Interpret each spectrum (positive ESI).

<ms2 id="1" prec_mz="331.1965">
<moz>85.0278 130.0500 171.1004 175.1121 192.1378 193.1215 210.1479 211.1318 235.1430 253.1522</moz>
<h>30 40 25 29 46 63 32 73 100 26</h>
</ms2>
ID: Fragments with one fitting formula: 130.0500 C5H8NO3+, 85.0278 C4H5O2+. Formula candidates: C14H27N4O5+ (score 0.24, explains 91%). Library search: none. RT = 3.3 min

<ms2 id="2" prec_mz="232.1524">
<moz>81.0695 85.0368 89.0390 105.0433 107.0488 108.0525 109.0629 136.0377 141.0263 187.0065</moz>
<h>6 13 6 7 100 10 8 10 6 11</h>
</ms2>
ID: Tentative composition C11H22NO4+. A better scan would help confirm this. RT = 1.0 min.
Peaks:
81.0695 C6H9+
89.0390 C7H5+
107.0488 C7H7O+

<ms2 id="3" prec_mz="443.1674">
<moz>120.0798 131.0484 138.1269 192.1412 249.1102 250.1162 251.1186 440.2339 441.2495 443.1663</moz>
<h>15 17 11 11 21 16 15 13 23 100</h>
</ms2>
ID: Fragments with one fitting formula: 138.1269 C9H16N+, 120.0798 C8H10N+. Commonly read as 120.0798 (phenylalanine immonium), though other structures fit. No confident formula. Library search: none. RT = 3.5 min

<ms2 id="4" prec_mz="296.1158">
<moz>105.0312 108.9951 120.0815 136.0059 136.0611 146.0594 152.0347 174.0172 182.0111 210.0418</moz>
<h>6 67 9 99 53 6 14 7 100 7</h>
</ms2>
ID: C11H22NO6S+; most likely C11H21NO6S as [M+H]+. No structure assigned. RT = 2.1 min.
Peaks:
108.9951 C2H5O3S+
136.0059 C3H6NO3S+
146.0594 C9H8NO+
182.0111 C4H8NO5S+
210.0418 C6H12NO5S+ loss of C5H10O
Ranked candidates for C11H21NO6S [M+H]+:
19% CCCCCC(=O)CC(NCCS(=O)(=O)O)C(=O)O (in silico)
81% something else

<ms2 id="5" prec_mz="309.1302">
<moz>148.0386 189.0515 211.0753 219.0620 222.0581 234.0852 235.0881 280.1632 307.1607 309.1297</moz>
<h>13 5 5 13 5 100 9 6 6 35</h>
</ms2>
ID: Tentative composition C14H22NaO6+. RT = 3.2 min.
Peaks:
189.0515 C9H10NaO3+
219.0620 C10H12NaO4+ loss of C4H10O2
234.0852 C11H15NaO4+•
309.1297 C14H22NaO6+ precursor

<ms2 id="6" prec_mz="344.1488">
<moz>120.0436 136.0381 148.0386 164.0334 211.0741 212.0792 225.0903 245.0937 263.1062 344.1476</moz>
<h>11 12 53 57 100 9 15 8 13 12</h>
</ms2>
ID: Tentative composition C19H22NO5+. RT = 2.6 min.
Peaks:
120.0436 C7H6NO+
136.0381 C7H6NO2+
148.0386 C8H6NO2+
164.0334 C8H6NO3+
211.0741 C14H11O2+
225.0903 C15H13O2+
245.0937 C18H13O+ loss of CH9NO4
263.1062 C18H15O2+ loss of CH7NO3
344.1476 C19H22NO5+ precursor

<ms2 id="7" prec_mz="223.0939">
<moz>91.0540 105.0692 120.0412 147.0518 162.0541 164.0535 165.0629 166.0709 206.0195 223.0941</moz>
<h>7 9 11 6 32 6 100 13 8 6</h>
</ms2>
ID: Fragments with one fitting formula: 105.0692 C8H9+. No confident formula. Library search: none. RT = 2.3 min

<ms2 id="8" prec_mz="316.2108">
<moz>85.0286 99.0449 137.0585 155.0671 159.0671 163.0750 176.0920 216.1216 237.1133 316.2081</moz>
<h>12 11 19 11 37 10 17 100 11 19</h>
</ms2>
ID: Tentatively COC(=O)CCC(=O)OCCN1C(C)(C)CC(O)CC1(C)C (C16H29NO5, [M+H]+). RT = 2.4 min.
Peaks:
85.0286 C4H5O2+
137.0585 C8H9O2+
159.0671 C10H9NO+•
163.0750 C10H11O2+
216.1216 C10H18NO4+
316.2081 C16H30NO5+ precursor
Ranked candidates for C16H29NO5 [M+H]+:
59% COC(=O)CCC(=O)OCCN1C(C)(C)CC(O)CC1(C)C
6% C=C(CC(=O)OC)OOCCN1C(C)(C)CC(O)CC1(C)C
3% COC(=O)CCC(=O)OCCN1C(C)(C)CCC(O)C1(C)C
32% something else

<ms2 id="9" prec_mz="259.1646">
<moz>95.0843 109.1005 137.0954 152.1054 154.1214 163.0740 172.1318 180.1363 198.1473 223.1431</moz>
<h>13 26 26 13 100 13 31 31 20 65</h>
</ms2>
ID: C12H23N2O4+; most likely C12H22N2O4 as [M+H]+. No structure assigned. RT = 3.5 min.
Peaks:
95.0843 C7H11+
109.1005 C8H13+
137.0954 C9H13O+
152.1054 C9H14NO+
154.1214 C9H16NO+
163.0740 C10H11O2+ loss of C2H12N2O2
172.1318 C9H18NO2+ loss of C3H5NO2
198.1473 C11H20NO2+ loss of CH3NO2
223.1431 C12H19N2O2+ loss of 2 H2O

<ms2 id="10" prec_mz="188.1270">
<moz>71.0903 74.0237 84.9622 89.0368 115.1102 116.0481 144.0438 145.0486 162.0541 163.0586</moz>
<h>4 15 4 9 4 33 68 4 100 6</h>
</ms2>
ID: Fragments with one fitting formula: 74.0237 C2H4NO2+. No confident formula. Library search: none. RT = 2.2 min

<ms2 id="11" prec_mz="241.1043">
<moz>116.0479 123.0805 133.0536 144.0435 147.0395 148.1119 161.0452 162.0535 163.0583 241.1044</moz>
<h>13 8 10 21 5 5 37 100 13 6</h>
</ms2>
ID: Fragments with one fitting formula: 148.1119 C10H14N+. No confident formula. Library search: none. RT = 2.3 min

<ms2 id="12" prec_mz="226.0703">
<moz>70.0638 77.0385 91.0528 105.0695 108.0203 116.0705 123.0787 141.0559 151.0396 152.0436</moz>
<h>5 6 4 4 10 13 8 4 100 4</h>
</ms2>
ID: Tentative composition C10H12NO5+. The call may need more than this one scan. RT = 1.6 min

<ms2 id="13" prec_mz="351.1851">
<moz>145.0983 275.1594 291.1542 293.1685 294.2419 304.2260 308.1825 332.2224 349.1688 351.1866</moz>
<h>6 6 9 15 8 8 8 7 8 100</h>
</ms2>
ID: No confident formula. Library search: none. RT = 3.5 min

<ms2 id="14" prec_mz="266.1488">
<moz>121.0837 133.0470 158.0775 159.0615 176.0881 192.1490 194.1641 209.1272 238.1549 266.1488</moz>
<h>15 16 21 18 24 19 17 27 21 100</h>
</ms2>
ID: Neutral losses: C2H2O3 to 192.1490. No confident formula. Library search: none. RT = 2.6 min

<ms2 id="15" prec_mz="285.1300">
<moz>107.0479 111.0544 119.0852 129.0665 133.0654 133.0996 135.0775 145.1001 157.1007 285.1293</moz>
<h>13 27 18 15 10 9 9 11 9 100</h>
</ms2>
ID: Fragments with one fitting formula: 157.1007 C12H13+, 145.1001 C11H13+, 119.0852 C9H11+, 111.0544 C5H7N2O+. No confident formula. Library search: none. RT = 3.6 min

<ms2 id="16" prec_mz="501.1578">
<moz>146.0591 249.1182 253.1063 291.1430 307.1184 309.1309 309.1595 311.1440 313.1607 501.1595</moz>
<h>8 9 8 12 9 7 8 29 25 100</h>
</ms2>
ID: No confident formula. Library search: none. RT = 2.8 min

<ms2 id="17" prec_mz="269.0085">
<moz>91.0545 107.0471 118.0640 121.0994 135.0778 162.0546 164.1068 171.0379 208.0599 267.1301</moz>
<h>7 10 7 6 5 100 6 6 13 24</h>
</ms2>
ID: No confident formula. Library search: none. RT = 2.2 min

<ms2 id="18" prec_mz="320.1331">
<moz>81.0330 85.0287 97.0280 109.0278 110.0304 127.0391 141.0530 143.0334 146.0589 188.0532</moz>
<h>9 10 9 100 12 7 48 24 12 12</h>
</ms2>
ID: Tentative composition C13H22NO8+. The call may need more than this one scan. RT = 0.6 min.
Peaks:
81.0330 C5H5O+
85.0287 C4H5O2+
97.0280 C5H5O2+
109.0278 C6H5O2+
127.0391 C6H7O3+
141.0530 C7H9O3+
143.0334 C6H7O4+
146.0589 C9H8NO+
Ranked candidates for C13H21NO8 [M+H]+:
12% CC(=O)N1CCCC1C(=O)OC1OC(CO)C(O)C(O)C1O (in silico)
88% something else

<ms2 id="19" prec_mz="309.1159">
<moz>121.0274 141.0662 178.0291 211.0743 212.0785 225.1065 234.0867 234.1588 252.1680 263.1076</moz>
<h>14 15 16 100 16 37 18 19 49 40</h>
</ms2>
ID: No confident formula. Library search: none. RT = 3.3 min

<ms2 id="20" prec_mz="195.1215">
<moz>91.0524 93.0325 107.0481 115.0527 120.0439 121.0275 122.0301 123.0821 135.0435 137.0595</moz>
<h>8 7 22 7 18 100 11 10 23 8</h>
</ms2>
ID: No confident formula. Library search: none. RT = 0.8 min

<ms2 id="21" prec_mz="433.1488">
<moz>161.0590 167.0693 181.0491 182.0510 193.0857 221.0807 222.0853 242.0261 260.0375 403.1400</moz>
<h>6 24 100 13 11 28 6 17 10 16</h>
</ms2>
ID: Tentative composition C22H25O9+. RT = 3.3 min.
Peaks:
161.0590 C10H9O2+
167.0693 C9H11O3+
181.0491 C9H9O4+
193.0857 C11H13O3+
221.0807 C12H13O4+

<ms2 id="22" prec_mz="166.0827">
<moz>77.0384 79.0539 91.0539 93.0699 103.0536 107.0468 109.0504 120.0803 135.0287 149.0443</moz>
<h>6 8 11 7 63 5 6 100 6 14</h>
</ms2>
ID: Fragments with one fitting formula: 93.0699 C7H9+, 91.0539 C7H7+. No confident formula. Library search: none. RT = 0.6 min

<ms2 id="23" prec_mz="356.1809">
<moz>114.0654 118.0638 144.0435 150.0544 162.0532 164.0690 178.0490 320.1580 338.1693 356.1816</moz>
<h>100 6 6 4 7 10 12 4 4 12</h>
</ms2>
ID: Formula candidates: C16H26N3O6+ (score 0.86, explains 81%). If right, neutral C16H25N3O6, [M+H]+. Assuming C16H26N3O6+: fragments: 178.0490 C9H8NO3+, 164.0690 C9H10NO2+, 162.0532 C9H8NO2+, 144.0435 C9H6NO+, 118.0638 C8H8N+, 114.0654 C4H8N3O+. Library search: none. RT = 2.9 min

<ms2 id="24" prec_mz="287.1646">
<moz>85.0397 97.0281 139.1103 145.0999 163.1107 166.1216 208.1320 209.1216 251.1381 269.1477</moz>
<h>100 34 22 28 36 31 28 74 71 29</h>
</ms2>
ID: Fragments with one fitting formula: 145.0999 C11H13+, 97.0281 C5H5O2+, 85.0397 C3H5N2O+. No confident formula. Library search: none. RT = 3.1 min

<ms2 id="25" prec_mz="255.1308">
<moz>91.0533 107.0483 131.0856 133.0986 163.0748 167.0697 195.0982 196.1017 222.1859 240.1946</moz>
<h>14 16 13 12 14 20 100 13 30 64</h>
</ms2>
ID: Tentative composition C10H20N2NaO4+. RT = 3.1 min.
Peaks:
91.0533 C7H7+
107.0483 C7H7O+
131.0856 C10H11+
163.0748 C10H11O2+ loss of H9N2NaO2
167.0697 C9H11O3+ loss of CH9N2NaO
195.0982 C9H16NaO3+ loss of CH4N2O
Ranked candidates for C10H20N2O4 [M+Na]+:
30% Mebutamate, CCC(C)C(C)(COC(N)=O)COC(N)=O
70% something else

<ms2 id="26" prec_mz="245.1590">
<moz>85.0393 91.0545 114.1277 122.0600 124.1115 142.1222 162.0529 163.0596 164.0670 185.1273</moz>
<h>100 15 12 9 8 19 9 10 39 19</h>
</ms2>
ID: Fragments with one fitting formula: 142.1222 C8H16NO+, 114.1277 C7H16N+, 85.0393 C3H5N2O+. No confident formula. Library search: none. RT = 2.5 min

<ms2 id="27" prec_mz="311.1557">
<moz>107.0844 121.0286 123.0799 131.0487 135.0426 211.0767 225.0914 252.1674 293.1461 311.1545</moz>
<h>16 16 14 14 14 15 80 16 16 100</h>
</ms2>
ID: Fragments with one fitting formula: 123.0799 C8H11O+, 107.0844 C8H11+. No confident formula. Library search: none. RT = 3.3 min

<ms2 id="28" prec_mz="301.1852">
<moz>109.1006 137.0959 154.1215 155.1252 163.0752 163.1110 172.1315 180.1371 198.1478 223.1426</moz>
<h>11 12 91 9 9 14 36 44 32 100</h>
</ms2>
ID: Formula candidates: C13H25N4O4+ (score 0.10, explains 90%). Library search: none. RT = 3.4 min

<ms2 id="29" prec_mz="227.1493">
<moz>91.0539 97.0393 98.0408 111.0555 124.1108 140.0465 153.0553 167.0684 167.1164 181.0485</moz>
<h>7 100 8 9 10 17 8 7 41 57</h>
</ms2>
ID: Tentative composition C10H19N4O2+. The call may need more than this one scan. RT = 2.9 min.
Peaks:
91.0539 C7H7+
97.0393 C4H5N2O+
111.0555 C5H7N2O+
124.1108 C8H14N+
167.1164 C9H15N2O+ loss of CH4N2O
Ranked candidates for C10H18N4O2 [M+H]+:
11% CCCCCC1NC(=O)NC2NC(=O)NC12 (in silico)
3% CCCCCC12NC(=O)NC1(C)NC(=O)N2
86% something else

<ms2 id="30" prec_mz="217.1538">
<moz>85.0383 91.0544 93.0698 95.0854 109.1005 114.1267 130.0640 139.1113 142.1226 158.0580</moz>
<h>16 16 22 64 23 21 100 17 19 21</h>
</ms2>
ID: Tentative composition C10H21N2O3+. The call may need more than this one scan. RT = 3.4 min.
Peaks:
85.0383 C3H5N2O+
91.0544 C7H7+
93.0698 C7H9+
95.0854 C7H11+
109.1005 C8H13+
114.1267 C7H16N+
139.1113 C9H15O+ loss of CH6N2O2
142.1226 C8H16NO+ loss of C2H5NO2

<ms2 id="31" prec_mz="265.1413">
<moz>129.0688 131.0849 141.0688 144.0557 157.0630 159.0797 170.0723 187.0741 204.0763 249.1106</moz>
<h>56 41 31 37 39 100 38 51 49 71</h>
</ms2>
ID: Fragments with one fitting formula: 131.0849 C10H11+, 129.0688 C10H9+. Formula candidates: C15H21O4+ (score 0.33, explains 87%). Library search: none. RT = 3.5 min

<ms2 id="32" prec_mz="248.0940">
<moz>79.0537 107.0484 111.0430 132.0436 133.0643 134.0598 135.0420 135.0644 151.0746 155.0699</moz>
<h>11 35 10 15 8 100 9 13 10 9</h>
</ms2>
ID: Formula candidates: C10H18NO4S+ (score 0.52, explains 75%). If right, neutral C10H17NO4S, [M+H]+. Assuming C10H18NO4S+: fragments: 155.0699 C8H11O3+, 151.0746 C9H11O2+, 134.0598 C8H8NO+, 133.0643 C9H9O+, 132.0436 C8H6NO+, 111.0430 C6H7O2+, 107.0484 C7H7O+, 79.0537 C6H7+. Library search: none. RT = 1.3 min

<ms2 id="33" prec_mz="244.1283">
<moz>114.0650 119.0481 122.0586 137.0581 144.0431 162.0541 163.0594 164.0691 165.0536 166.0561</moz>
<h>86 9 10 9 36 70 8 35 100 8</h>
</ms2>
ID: Fragments with one fitting formula: 114.0650 C4H8N3O+. No confident formula. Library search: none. RT = 1.0 min

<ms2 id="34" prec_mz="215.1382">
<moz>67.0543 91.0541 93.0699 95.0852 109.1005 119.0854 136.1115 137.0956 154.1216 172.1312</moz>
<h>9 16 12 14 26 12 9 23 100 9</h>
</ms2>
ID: Tentative composition C10H19N2O3+. RT = 3.1 min.
Peaks:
67.0543 C5H7+
91.0541 C7H7+
93.0699 C7H9+
95.0852 C7H11+
109.1005 C8H13+
119.0854 C9H11+ loss of CH8N2O3
136.1115 C9H14N+ loss of CH5NO3
137.0956 C9H13O+ loss of CH6N2O2
154.1216 C9H16NO+ loss of CH3NO2
Ranked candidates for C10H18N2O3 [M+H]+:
23% 2-[1-[(carbamoylamino)methyl]cyclohexyl]acetic acid, NC(=O)NCC1(CC(=O)O)CCCCC1
77% something else

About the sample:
Organism or sample type: Mus musculus
Instrument: maXis
Preparation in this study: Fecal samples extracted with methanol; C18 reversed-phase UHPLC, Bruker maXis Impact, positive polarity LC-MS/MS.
Extract: methanol
Method: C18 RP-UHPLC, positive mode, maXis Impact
Material: feces
Data set: SEED Mouse Fecal
Repository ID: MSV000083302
